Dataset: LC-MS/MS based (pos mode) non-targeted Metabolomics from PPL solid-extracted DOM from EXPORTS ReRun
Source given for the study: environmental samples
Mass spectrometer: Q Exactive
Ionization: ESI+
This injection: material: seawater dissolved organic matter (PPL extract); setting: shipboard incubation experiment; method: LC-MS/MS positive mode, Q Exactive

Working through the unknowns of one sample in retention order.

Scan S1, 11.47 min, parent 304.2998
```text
304.2997:100 precursor
80.0500:34 C5H6N+
91.0548:16 C7H7+
212.2375:8 C14H30N+ loss of C7H8
58.0658:8 C3H8N+
80.9485:6
57.0705:6 C4H9+
129.9876:4
71.0859:3 C5H11+
62.9822:2
```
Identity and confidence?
Likely Benzododecinium, CCCCCCCCCCCC[N+](C)(C)Cc1ccccc1 or a close isomer (C21H38N, [M]+). Confidence 0.71.
Ranked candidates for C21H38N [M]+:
- Benzododecinium, CCCCCCCCCCCC[N+](C)(C)Cc1ccccc1: 0.71
- Cetylpyridinium, CCCCCCCCCCCCCCCC[n+]1ccccc1: 0.06
- other: 0.23

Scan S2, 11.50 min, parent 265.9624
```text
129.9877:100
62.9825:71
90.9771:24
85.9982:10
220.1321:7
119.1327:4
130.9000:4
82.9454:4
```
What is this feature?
Reads as inorganic or metal-containing ion. Confidence 0.80.

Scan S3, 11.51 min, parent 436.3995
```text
74.0970:100
303.3244:11
57.0706:7 C4H9+
105.0921:6 C5H13O2+
174.9940:5
```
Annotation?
Composition C24H54NO5+; not identified further. Likely class: Organooxygen compounds. A better scan would help confirm this. Confidence 0.97.

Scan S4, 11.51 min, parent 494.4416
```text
74.0970:100 C4H12N+
217.9386:30
57.0706:12 C4H9+
80.9483:9
303.3221:8
230.1897:6
226.9270:6
82.9235:5
239.7579:5
183.9798:5
```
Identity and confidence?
Tentative composition C27H60NO6+. This ion alone may not settle the call. Confidence 0.69.

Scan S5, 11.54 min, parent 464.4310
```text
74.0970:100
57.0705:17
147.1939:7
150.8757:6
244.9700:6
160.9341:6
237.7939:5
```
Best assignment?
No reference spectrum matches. No confident formula. Small ions: 74.0970 C4H12N+, 57.0705 C4H9+.

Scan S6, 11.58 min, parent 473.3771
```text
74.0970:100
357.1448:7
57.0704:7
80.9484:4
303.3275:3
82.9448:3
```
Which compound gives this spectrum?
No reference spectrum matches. Tentative formulas, best first: C26H53N2O3S+, score 0.24. Small ions: 74.0970 C4H12N+, 57.0704 C4H9+.

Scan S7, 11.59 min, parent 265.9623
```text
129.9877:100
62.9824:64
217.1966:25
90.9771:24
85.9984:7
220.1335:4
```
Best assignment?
Reads as inorganic or metal-containing ion. Confidence 0.80.

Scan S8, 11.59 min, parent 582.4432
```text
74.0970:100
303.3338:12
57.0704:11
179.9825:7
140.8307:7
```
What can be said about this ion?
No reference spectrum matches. No confident formula. Small ions: 74.0970 C4H12N+, 57.0704 C4H9+.

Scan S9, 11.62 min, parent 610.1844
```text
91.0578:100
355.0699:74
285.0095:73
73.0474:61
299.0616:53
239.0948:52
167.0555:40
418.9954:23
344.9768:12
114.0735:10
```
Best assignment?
Reads as siloxane background ion. Confidence 0.95.

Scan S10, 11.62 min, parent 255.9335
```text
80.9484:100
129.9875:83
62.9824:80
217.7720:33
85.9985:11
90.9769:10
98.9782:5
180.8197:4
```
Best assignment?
Reads as inorganic or metal-containing ion. Confidence 0.80.

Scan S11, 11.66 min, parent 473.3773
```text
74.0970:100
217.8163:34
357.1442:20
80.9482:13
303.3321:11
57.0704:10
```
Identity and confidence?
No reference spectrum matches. No confident formula. Small ions: 74.0970 C4H12N+, 57.0704 C4H9+.

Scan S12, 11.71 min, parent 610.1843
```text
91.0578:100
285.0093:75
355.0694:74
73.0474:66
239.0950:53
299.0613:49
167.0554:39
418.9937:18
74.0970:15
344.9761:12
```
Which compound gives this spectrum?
Reads as siloxane background ion. Confidence 0.95.

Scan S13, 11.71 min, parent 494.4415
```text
74.0969:100 C4H12N+
219.0939:29
303.3405:11
57.0704:11 C4H9+
80.9482:7
292.3299:7
327.9787:6
215.0207:6
420.1737:6
57.9494:6
```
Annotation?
Tentative composition C27H60NO6+. This ion alone may not settle the call. Confidence 0.63.

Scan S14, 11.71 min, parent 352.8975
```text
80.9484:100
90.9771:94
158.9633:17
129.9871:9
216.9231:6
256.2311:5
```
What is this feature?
Reads as inorganic or metal-containing ion. Confidence 0.80.

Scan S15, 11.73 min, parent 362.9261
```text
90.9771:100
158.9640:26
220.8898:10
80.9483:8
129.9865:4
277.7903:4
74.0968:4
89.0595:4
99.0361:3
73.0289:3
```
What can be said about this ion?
Probably not a sample metabolite as such: salt cluster ion, C5H5O10Na6+. Confidence 0.94.

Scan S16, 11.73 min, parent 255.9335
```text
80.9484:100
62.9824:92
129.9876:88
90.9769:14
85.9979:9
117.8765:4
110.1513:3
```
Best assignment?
Reads as inorganic or metal-containing ion. Confidence 0.80.

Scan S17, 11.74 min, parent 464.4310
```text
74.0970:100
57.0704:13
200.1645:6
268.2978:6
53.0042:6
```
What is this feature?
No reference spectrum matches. No confident formula. Small ions: 74.0970 C4H12N+, 57.0704 C4H9+.

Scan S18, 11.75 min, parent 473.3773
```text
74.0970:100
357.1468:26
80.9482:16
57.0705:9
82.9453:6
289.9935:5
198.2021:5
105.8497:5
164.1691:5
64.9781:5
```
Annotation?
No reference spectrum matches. Tentative formulas, best first: C26H53N2O3S+, score 0.15. Small ions: 74.0970 C4H12N+, 57.0705 C4H9+.

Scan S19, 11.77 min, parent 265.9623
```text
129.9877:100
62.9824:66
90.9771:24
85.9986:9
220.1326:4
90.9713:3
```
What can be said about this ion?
Reads as inorganic or metal-containing ion. Confidence 0.80.

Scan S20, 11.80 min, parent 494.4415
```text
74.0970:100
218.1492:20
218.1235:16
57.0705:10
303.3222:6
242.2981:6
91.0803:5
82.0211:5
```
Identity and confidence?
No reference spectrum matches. No confident formula. Small ions: 74.0970 C4H12N+, 57.0705 C4H9+.

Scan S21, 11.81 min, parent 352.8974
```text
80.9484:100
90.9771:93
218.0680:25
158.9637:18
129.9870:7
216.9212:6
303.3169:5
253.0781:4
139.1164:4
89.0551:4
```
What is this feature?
Reads as inorganic or metal-containing ion. Confidence 0.80.

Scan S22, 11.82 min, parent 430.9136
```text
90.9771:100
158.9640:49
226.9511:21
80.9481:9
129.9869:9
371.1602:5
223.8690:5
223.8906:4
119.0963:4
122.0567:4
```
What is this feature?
Probably not a sample metabolite as such: salt cluster ion, C6H6O12Na7+. Confidence 0.84.

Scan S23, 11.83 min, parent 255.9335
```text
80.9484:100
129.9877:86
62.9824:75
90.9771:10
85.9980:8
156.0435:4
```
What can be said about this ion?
Reads as inorganic or metal-containing ion. Confidence 0.80.

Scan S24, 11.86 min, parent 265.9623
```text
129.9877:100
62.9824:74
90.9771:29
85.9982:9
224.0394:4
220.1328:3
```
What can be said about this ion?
Reads as inorganic or metal-containing ion. Confidence 0.80.

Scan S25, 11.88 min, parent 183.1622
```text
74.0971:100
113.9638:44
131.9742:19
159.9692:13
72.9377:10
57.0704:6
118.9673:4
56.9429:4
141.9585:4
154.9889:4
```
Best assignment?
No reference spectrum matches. No confident formula. Small ions: 74.0971 C4H12N+.

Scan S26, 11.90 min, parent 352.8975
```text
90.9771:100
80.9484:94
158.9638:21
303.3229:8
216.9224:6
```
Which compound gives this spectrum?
Reads as inorganic or metal-containing ion. Confidence 0.80.

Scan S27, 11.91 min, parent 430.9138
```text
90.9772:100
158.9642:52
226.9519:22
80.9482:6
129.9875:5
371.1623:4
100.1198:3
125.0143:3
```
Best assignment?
Probably not a sample metabolite as such: salt cluster ion, C6H6O12Na7+. Confidence 0.84.

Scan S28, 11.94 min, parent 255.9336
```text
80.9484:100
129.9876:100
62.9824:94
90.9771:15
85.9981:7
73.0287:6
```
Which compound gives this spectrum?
Reads as inorganic or metal-containing ion. Confidence 0.80.

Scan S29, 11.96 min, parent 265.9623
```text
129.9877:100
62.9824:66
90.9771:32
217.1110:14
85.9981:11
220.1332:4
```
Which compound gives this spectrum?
Reads as inorganic or metal-containing ion. Confidence 0.80.

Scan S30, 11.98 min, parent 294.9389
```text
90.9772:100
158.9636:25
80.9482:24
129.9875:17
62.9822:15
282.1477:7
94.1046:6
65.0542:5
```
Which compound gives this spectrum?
Reads as inorganic or metal-containing ion. Confidence 0.80.
